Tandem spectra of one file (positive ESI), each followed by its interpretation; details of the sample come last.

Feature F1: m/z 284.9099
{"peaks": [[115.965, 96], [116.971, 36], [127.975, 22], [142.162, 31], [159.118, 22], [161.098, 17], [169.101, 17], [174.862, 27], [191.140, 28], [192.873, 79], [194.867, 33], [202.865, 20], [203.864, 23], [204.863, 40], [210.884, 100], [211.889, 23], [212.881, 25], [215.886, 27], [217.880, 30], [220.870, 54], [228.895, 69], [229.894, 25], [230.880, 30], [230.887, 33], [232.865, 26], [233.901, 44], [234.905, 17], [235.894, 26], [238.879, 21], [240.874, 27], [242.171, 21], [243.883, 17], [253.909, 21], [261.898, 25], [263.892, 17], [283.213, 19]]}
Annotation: Likely inorganic or metal-containing ion. (p = 0.80). RT 10.8 min.

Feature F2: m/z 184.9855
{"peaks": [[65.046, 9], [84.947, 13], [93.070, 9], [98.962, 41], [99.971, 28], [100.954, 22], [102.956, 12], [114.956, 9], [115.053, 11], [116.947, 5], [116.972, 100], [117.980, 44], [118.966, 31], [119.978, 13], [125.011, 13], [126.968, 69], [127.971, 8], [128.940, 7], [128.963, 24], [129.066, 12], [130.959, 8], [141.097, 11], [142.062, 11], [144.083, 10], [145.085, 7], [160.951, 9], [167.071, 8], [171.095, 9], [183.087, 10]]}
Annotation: Likely inorganic or metal-containing ion. (p = 0.80). RT 11.1 min.

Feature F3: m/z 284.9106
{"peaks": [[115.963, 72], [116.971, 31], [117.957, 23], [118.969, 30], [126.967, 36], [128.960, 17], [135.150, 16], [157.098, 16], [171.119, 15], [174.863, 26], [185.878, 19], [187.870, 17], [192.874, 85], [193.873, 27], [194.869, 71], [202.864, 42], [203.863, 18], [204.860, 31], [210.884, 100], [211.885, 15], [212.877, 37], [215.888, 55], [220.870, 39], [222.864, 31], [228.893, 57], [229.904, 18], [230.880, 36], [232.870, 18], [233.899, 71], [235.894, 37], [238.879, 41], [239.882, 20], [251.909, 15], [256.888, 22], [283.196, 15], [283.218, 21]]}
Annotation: Likely inorganic or metal-containing ion. (p = 0.80). RT 11.4 min.

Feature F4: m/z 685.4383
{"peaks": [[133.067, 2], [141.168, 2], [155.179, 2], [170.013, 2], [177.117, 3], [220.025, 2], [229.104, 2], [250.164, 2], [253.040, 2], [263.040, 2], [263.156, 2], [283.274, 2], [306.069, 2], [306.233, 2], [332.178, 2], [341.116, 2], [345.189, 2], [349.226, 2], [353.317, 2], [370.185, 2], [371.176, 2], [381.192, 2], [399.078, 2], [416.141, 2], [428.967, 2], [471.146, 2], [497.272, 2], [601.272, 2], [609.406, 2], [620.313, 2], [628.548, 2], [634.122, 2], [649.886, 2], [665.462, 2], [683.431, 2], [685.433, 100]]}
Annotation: Ion formula probably C42H63NaO4P+. This ion alone may not settle the call. RT 11.5 min.

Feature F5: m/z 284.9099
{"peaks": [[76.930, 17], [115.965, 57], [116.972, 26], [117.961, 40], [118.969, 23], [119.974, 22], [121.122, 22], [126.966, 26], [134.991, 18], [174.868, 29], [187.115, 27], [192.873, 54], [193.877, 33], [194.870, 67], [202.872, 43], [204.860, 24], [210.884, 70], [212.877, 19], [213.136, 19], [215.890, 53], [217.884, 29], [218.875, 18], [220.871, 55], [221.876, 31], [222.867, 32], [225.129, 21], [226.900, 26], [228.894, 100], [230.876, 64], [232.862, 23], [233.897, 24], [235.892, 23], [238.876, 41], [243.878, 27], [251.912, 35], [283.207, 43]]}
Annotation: Likely inorganic or metal-containing ion. A better scan would help confirm this. (p = 0.76). RT 12.1 min.

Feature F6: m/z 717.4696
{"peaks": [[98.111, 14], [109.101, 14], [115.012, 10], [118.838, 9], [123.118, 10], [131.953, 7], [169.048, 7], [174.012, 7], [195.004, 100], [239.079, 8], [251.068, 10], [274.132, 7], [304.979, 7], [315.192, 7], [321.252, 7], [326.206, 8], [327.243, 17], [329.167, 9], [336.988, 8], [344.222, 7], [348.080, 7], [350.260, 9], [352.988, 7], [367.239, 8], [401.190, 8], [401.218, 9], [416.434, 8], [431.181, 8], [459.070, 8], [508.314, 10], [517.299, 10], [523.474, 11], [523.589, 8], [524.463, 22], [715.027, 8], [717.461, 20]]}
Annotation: Fragment formulas: 431.181 C18H33NaO8P+, 123.118 C9H15+, 109.101 C8H13+. Ion formula probably C36H71NaO10P+. RT 13.8 min.

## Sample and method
Source given for the study: environmental samples
Acquired on: maXis
Preparation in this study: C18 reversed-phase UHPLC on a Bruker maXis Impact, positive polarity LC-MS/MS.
Material: bacterial isolate
Setting: cave
Study: Cave Bacteria Metabolic Profiling
Keywords: Cave Bacteria
